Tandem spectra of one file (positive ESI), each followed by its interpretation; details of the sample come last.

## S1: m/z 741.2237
strong (>30%): 297.0756 [C17H13O5+] 741.2210 [C33H41O19+ precursor]
medium (5-30%): 85.0291 [C4H5O2+] 267.0651 [C16H11O4+] 321.0754 [C19H13O5+] 351.0870 [C20H15O6+] 363.0847 381.0961 [C21H17O7+] 399.1075 [C21H19O8+] 417.1177 [C21H21O9+] 439.7023 579.1710 [C27H31O14+]
weak (<5%): 255.0651 [C15H11O4+] 268.0697 361.9416 417.2124 [C20H33O9+]
ID: Tentatively O=c1c(-c2ccc(O)cc2)coc2c(C3OC(COC4OC(CO)C(OC5OC(CO)C(O)C(O)C5O)C(O)C4O)C(O)C(O)C3O)c(O)ccc12 or a related isomer (C33H40O19, [M+H]+). Class: Isoflavonoids. Estimated probability 0.52. Eluted at 1.8 min.

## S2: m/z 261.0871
strong (>30%): 170.0601 [C11H8NO+] 188.0704 [C11H10NO2+]
medium (5-30%): 74.0244 [C2H4NO2+] 145.0763 [C9H9N2+] 156.1562 237.9079 255.9190
ID: Likely O=C(O)C1Cc2c([nH]c3ccccc23)C(C(=O)O)N1 (C13H12N2O4, [M+H]+). Estimated probability 0.73. Eluted at 2.0 min.
Ranked candidates for C13H12N2O4 [M+H]+: O=C(O)C1Cc2c([nH]c3ccccc23)C(C(=O)O)N1, p=0.73 | not listed, p=0.27

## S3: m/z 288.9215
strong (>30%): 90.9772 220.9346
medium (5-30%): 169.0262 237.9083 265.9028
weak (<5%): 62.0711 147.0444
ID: Likely inorganic or metal-containing ion. Estimated probability 0.80. Eluted at 2.0 min.

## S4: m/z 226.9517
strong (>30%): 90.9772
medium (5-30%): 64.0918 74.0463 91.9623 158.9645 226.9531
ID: Likely inorganic or metal-containing ion. Estimated probability 0.65. Eluted at 2.1 min.

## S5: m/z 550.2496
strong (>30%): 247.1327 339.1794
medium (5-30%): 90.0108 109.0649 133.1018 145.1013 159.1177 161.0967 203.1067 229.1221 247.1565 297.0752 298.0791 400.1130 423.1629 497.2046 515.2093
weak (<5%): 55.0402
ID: Unassigned. Eluted at 2.1 min.

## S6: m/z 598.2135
strong (>30%): 257.0807 [C15H13O4+]
medium (5-30%): 147.0442 [C9H7O2+] 299.0924 [C17H15O5+] 419.1292
ID: C27H36NO14+; most likely C27H32O14 as [M+NH4]+. No structure assigned. Estimated probability 0.88. Eluted at 2.1 min.
Ranked candidates for C27H32O14 [M+NH4]+: Glucoliquiritin, O=C1CC(c2ccc(OC3OC(CO)C(O)C(O)C3O)cc2)Oc2cc(OC3OC(CO)C(O)C(O)C3O)ccc21, p=0.11 | not listed, p=0.89

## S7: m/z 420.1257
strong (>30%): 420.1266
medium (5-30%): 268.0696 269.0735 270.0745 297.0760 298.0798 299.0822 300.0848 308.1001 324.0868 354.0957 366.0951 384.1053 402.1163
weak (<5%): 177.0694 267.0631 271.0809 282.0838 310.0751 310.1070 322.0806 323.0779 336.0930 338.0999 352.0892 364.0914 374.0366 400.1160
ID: Precursor loses H2O to 402.1163, 2 H2O to 384.1053, 3 H2O to 366.0951. Eluted at 2.3 min.

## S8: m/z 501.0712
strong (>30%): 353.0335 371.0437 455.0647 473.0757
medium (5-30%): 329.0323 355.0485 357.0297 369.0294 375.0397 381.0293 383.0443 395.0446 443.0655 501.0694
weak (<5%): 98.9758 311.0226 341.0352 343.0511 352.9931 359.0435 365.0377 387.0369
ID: Precursor loses CO to 473.0757, CH2O2 to 455.0647. Eluted at 2.3 min.

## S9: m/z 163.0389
strong (>30%): 163.0388 [C9H7O3+ precursor]
medium (5-30%): 133.0284 [C8H5O2+] 135.0436 [C8H7O2+]
weak (<5%): 54.1631 136.7284
ID: Ion formula C9H7O3+; adduct and structure open. Estimated probability 0.97. Eluted at 2.7 min.

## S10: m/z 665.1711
strong (>30%): 255.0649 [C15H11O4+] 503.1198 [C24H23O12+]
medium (5-30%): 85.0291 [C4H5O2+] 665.1699 [C30H33O17+ precursor]
weak (<5%): 69.0345 127.0393 [C6H7O3+] 268.8706 278.3144 417.1157 562.2561 621.1772
ID: C30H33O17+; most likely C30H32O17 as [M+H]+. No structure assigned. Estimated probability 0.90. Eluted at 2.8 min.
Ranked candidates for C30H32O17 [M+H]+: O=C(O)CC(=O)OCC1OC(Oc2ccc(-c3coc4cc(OC5OC(CO)C(O)C(O)C5O)ccc4c3=O)cc2)C(O)C(O)C1O (in silico), p=0.08 | O=C(O)CC(=O)OCC1OC(Oc2ccc3c(=O)c(-c4ccc(OC5OC(CO)C(O)C(O)C5O)cc4)coc3c2)C(O)C(O)C1O (in silico), p=0.06 | not listed, p=0.86

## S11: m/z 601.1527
strong (>30%): 277.0467 [C15H10NaO4+] 601.1520 [C27H30NaO14+ precursor]
medium (5-30%): 347.0954 [C12H20NaO10+]
weak (<5%): 51.5919 53.8005 58.7542 68.7074 98.3126 109.6949 112.2588 164.3310 168.6946 200.6827
ID: Ion formula C27H30NaO14+; adduct and structure open. Estimated probability 0.99. Eluted at 3.1 min.

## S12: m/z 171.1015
strong (>30%): 83.0863 [C6H11+] 111.0808 [C7H11O+] 125.0964 [C8H13O+]
medium (5-30%): 55.0553 69.0707 [C5H9+] 72.0451 87.9323 88.9535 89.0716 93.0704 [C7H9+] 107.0864 [C8H11+] 153.0915 [C9H13O2+] 171.1002 [C9H15O3+ precursor]
weak (<5%): 123.9797 132.8241
ID: C9H15O3+; most likely C9H14O3 as [M+H]+. No structure assigned. Estimated probability 0.82. Eluted at 3.2 min.

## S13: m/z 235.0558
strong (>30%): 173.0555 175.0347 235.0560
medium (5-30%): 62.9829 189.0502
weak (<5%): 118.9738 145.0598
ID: Precursor loses CH2O2 to 189.0502, C2H4O2 to 175.0347. Eluted at 3.3 min.

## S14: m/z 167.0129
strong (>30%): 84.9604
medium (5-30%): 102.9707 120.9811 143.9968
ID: Likely inorganic or metal-containing ion. Estimated probability 0.80. Eluted at 3.5 min.

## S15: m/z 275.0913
strong (>30%): 107.0494 [C7H7O+]
medium (5-30%): 119.0492 [C8H7O+] 135.0437 [C8H7O2+] 137.0234 [C7H5O3+] 229.0854 [C14H13O3+] 239.0705 [C15H11O3+]
weak (<5%): 70.9067 95.0497 147.0435 [C9H7O2+]
ID: Tentatively 4,2',4',alpha-Tetrahydroxydihydrochalcone, O=C(c1ccc(O)cc1O)C(O)Cc1ccc(O)cc1 or a related isomer (C15H14O5, [M+H]+). Estimated probability 0.51. Eluted at 3.5 min.
Ranked candidates for C15H14O5 [M+H]+: 4,2',4',alpha-Tetrahydroxydihydrochalcone, O=C(c1ccc(O)cc1O)C(O)Cc1ccc(O)cc1, p=0.35 | not listed, p=0.65

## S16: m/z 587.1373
strong (>30%): 587.1364 [C26H28NaO14+ precursor]
medium (5-30%): 245.0641 [C8H14NaO7+] 275.0736 [C9H16NaO8+]
weak (<5%): 91.9632 169.1526 349.3093 389.9862 402.4304
ID: Tentative composition C26H28NaO14+. Estimated probability 0.81. Eluted at 4.1 min.
Ranked candidates for C26H28O14 [M+Na]+: O=c1cc(-c2ccc(OC3OC(CO)C(OC4OC(CO)C(O)C4O)C(O)C3O)cc2)oc2cc(O)cc(O)c12, p=0.09 | Apigenin 6-C-glucosyl-O-arabinoside, O=c1cc(-c2ccc(O)cc2)oc2cc(O)c(C3OC(COC4OC(CO)C(O)C4O)C(O)C(O)C3O)c(O)c12, p=0.05 | O=c1cc(-c2ccc(O)cc2)oc2cc(OC3OC(COC4OC(CO)C(O)C4O)C(O)C(O)C3O)cc(O)c12, p=0.04 | not listed, p=0.82

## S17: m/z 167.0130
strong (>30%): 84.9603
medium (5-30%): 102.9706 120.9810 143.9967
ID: Likely inorganic or metal-containing ion. Estimated probability 0.80. Eluted at 4.2 min.

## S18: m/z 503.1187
strong (>30%): 297.0756 [C17H13O5+] 503.1179 [C24H23O12+ precursor]
medium (5-30%): 267.0650 [C16H11O4+] 268.0722 279.0651 [C17H11O4+] 281.0808 [C17H13O4+] 307.0955 321.0750 [C19H13O5+] 335.0912 [C20H15O5+] 363.0864 [C21H15O6+] 381.0978 [C21H17O7+] 423.1068 [C23H19O8+] 441.1173 [C23H21O9+] 459.1286 [C23H23O10+] 485.1076 [C24H21O11+]
weak (<5%): 295.0608 [C17H11O5+] 309.0764 327.0860 [C18H15O6+] 467.0970 [C24H19O10+]
ID: Tentatively O=C(O)CC(=O)OCC1OC(c2c(O)ccc3c(=O)c(-c4ccc(O)cc4)coc23)C(O)C(O)C1O (C24H22O12, [M+H]+). Estimated probability 0.51. Eluted at 4.3 min.
Ranked candidates for C24H22O12 [M+H]+: O=C(O)CC(=O)OCC1OC(c2c(O)ccc3c(=O)c(-c4ccc(O)cc4)coc23)C(O)C(O)C1O, p=0.51 | not listed, p=0.49

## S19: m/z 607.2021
strong (>30%): 107.0496 [C7H7O+] 299.0914 [C17H15O5+]
medium (5-30%): 85.0291 [C4H5O2+] 193.0495 [C10H9O4+] 205.0492 [C11H9O4+] 239.0704 [C15H11O3+] 253.0860 [C16H13O3+] 281.0810 [C17H13O4+] 461.1441 [C23H25O10+]
ID: Tentatively CC1OC(OCC2OC(Oc3cc(O)ccc3C3=CC(=O)OC3Cc3ccc(O)cc3)C(O)C(O)C2O)C(O)C(O)C1O or a related isomer (C29H34O14, [M+H]+). Estimated probability 0.51. Eluted at 4.6 min.

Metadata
Sample origin: Pueraria montana var. lobata
MS platform: orbitrap Q-Exactive focus
Material: root aqueous extract
Study: 2107 absorption Pueraria montana lobata
